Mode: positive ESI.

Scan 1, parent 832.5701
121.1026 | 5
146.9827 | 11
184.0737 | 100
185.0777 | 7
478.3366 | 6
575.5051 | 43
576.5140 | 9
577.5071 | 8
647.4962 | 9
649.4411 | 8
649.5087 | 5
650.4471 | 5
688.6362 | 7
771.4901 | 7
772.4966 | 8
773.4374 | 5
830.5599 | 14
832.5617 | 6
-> Tentative composition C44H83NO11P+. (p = 0.59). Retention time: 7.9 min.
Peak assignments: 184.0737 = C5H15NO4P+; 478.3366 = C24H48NO8+; 575.5051 = C37H67O4+; 832.5617 = C44H83NO11P+ precursor

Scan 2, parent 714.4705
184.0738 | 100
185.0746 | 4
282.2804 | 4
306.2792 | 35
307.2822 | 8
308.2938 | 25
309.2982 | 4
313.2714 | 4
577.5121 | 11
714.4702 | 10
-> C38H69NO9P+; most likely C38H68NO9P as [M+H]+. No structure assigned. (p = 0.78). Retention time: 8.2 min.
Peak assignments: 184.0738 = C5H15NO4P+; 306.2792 = C20H36NO+; 714.4702 = C38H69NO9P+ precursor

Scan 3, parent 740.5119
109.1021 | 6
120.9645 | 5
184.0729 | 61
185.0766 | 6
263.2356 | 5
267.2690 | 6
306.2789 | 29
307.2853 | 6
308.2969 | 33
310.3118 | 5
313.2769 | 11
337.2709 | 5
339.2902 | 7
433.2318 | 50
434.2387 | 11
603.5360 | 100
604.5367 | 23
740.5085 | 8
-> Tentative composition C39H74NNaO8P+. The selected precursor is its M+2 isotope peak. Retention time: 8.3 min.

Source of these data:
Source given for the study: food metagenome
Instrument: maXis
Preparation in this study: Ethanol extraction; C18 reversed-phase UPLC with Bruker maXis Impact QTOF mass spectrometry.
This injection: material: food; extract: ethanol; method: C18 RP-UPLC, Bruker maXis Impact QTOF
Data set: ONR - Human Diet - QTOF
Keywords: food
